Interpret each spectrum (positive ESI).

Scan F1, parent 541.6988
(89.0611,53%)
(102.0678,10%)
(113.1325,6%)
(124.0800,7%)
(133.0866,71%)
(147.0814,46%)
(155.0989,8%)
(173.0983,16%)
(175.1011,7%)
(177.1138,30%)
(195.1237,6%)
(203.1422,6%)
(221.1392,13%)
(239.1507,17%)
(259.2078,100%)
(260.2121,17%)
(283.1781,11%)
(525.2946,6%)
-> Fragments with one fitting formula: 113.1325 C8H17+, 89.0611 C4H9O2+. Possible markers: 89.0611 (polyethylene glycol unit). Retention time: 5.8 min.

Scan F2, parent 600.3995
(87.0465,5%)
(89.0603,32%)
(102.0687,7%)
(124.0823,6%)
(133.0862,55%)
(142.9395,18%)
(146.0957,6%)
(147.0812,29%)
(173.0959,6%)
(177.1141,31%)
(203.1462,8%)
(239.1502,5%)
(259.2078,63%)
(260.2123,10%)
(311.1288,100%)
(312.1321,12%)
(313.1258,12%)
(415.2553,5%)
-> Best ion formula, uncertain: C34H54N3O6+. Retention time: 5.8 min.
Peak assignments: 146.0957 C10H12N+; 173.0959 C12H13O+; 239.1502 C10H23O6+; 259.2078 C18H27O+; 311.1288 C19H19O4+; 313.1258 C22H17O2+

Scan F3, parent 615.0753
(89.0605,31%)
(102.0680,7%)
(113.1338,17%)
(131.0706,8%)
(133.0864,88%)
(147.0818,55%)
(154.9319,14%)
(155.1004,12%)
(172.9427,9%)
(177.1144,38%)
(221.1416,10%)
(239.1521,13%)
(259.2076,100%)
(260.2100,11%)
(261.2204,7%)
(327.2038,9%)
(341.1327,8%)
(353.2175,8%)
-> Fragments with one fitting formula: 113.1338 C8H17+, 89.0605 C4H9O2+. Possible markers: 89.0605 (polyethylene glycol unit). Retention time: 5.8 min.

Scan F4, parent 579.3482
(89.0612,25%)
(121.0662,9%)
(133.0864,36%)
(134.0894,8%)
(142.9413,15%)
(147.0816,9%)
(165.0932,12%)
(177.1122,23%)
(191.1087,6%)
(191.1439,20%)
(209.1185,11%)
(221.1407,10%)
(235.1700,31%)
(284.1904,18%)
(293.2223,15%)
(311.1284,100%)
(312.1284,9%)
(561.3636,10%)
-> Fragments with one fitting formula: 121.0662 C8H9O+, 89.0612 C4H9O2+. Possible markers: 89.0612 (polyethylene glycol unit). Retention time: 5.9 min.

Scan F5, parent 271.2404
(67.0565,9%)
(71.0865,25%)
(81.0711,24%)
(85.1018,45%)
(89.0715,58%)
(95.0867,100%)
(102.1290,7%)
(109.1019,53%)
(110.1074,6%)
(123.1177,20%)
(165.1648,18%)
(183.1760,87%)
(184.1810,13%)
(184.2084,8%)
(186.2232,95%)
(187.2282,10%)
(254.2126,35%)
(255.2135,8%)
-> Formula candidates: C15H31N2O2+ 0.61. The first would be C15H30N2O2 as [M+H]+. Under C15H31N2O2+: assigned ions: 254.2126 C15H28NO2+, 186.2232 C12H28N+, 183.1760 C12H23O+, 165.1648 C12H21+, 123.1177 C9H15+, 109.1019 C8H13+, 102.1290 C6H16N+, 95.0867 C7H11+, 89.0715 C3H9N2O+, 85.1018 C6H13+, 81.0711 C6H9+, 71.0865 C5H11+. Retention time: 6.0 min.

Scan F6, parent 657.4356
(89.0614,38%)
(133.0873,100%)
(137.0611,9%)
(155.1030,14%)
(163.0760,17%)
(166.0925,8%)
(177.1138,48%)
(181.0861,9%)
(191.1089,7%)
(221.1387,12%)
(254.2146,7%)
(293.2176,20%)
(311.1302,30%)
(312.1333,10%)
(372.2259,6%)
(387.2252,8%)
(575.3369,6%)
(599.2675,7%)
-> Fragments with one fitting formula: 89.0614 C4H9O2+. Possible markers: 89.0614 (polyethylene glycol unit). Retention time: 6.0 min.

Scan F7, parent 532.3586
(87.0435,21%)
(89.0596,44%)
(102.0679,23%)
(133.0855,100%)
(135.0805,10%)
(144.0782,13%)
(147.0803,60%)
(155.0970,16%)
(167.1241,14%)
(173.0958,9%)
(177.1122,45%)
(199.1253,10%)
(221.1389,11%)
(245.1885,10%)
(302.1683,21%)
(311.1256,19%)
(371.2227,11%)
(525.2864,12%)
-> Fragments with one fitting formula: 89.0596 C4H9O2+, 87.0435 C4H7O2+. Possible markers: 89.0596 (polyethylene glycol unit). Retention time: 6.0 min.

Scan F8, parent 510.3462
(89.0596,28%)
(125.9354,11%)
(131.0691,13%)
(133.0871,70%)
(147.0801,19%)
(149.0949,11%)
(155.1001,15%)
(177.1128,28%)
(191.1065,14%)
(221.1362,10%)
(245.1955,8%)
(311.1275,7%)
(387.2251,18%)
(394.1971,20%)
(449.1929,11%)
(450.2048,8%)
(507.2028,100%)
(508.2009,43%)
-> Best ion formula, uncertain: C28H48NO7+. This spectrum alone may not be enough to confirm it. Retention time: 6.1 min.

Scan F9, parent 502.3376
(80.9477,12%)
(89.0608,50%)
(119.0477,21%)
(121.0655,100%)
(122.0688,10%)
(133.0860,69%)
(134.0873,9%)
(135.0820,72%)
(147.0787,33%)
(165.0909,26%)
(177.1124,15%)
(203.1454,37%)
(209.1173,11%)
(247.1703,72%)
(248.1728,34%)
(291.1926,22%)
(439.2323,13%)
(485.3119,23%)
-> Likely formula C26H44O8 ([M+NH4]+, ion C26H48NO8+). Retention time: 6.1 min.
Peak assignments: 89.0608 C4H9O2+; 121.0655 C8H9O+; 135.0820 C9H11O+; 203.1454 C14H19O+; 209.1173 C12H17O3+; 247.1703 C16H23O2+; 485.3119 C26H45O8+ (NH3 lost)

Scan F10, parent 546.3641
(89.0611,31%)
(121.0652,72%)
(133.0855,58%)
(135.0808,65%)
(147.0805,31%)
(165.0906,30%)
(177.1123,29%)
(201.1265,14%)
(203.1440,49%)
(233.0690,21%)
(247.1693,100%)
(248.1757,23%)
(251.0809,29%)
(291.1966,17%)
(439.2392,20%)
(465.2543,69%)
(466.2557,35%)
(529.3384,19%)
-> Best ion formula, uncertain: C28H52NO9+. Retention time: 6.1 min.
Peak assignments: 89.0611 C4H9O2+; 121.0652 C8H9O+; 135.0808 C9H11O+; 201.1265 C14H17O+; 203.1440 C14H19O+; 247.1693 C16H23O2+; 291.1966 C18H27O3+; 529.3384 C28H49O9+ (NH3 lost)

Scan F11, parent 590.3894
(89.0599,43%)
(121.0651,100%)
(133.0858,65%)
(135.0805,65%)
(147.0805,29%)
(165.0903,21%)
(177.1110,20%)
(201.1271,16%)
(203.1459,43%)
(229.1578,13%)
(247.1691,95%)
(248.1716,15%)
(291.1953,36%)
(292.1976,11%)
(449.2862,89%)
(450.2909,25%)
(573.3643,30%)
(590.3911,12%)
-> Best ion formula, uncertain: C30H56NO10+. Retention time: 6.1 min.
Peak assignments: 89.0599 C4H9O2+; 121.0651 C8H9O+; 135.0805 C9H11O+; 201.1271 C14H17O+; 229.1578 C16H21O+; 247.1691 C16H23O2+; 291.1953 C18H27O3+; 573.3643 C30H53O10+ (NH3 lost); 590.3911 C30H56NO10+ precursor

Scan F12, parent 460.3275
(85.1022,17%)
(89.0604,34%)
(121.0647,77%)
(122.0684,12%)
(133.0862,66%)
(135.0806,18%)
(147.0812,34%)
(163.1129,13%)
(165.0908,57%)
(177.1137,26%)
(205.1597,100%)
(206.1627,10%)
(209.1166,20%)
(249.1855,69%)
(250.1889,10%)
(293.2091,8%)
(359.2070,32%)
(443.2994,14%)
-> Losses from the precursor: NH3 to 443.2994. Fragments with one fitting formula: 89.0604 C4H9O2+, 85.1022 C6H13+. Possible markers: 89.0604 (polyethylene glycol unit). Retention time: 6.2 min.

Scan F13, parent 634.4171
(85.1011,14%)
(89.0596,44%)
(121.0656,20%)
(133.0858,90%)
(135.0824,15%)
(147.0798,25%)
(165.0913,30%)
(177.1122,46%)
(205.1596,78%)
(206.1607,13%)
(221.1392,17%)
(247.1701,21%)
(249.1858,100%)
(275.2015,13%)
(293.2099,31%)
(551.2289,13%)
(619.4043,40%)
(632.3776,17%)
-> Fragments with one fitting formula: 89.0596 C4H9O2+, 85.1011 C6H13+. Possible markers: 89.0596 (polyethylene glycol unit). Formula candidates: C32H60NO11+ 0.27. Retention time: 6.2 min.

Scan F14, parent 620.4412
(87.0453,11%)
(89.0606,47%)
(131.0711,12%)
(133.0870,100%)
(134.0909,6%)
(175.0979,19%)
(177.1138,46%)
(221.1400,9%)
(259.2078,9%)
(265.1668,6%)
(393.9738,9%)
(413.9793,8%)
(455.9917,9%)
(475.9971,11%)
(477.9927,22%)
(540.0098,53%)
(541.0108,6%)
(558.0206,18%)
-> Best ion formula, uncertain: C32H62NO10+. A better scan would help confirm this. Retention time: 6.2 min.
Structure candidates for C32H58O10 [M+NH4]+, most likely first: Igepal CA, CC(C)(C)CC(C)(C)c1ccc(OCCOCCOCCOCCOCCOCCOCCOCCOCCO)cc1 0.27; CCCCCCCCc1ccc(OCCOCCOCCOCCOCCOCCOCCOCCOCCO)cc1 0.09; something else 0.64
Peak assignments: 87.0453 C4H7O2+; 89.0606 C4H9O2+; 259.2078 C18H27O+; 265.1668 C12H25O6+

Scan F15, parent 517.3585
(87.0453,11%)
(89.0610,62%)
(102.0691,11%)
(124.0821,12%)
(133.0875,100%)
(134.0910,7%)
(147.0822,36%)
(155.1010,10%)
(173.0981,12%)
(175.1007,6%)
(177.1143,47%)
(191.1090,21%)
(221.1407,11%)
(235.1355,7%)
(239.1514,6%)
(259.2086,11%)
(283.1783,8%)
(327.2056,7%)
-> Fragments with one fitting formula: 89.0610 C4H9O2+, 87.0453 C4H7O2+. Possible markers: 89.0610 (polyethylene glycol unit). Retention time: 6.2 min.

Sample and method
Acquired on: maXis
Method: C18 RP-UHPLC, Bruker maXis Impact
Run type: blank
Dataset: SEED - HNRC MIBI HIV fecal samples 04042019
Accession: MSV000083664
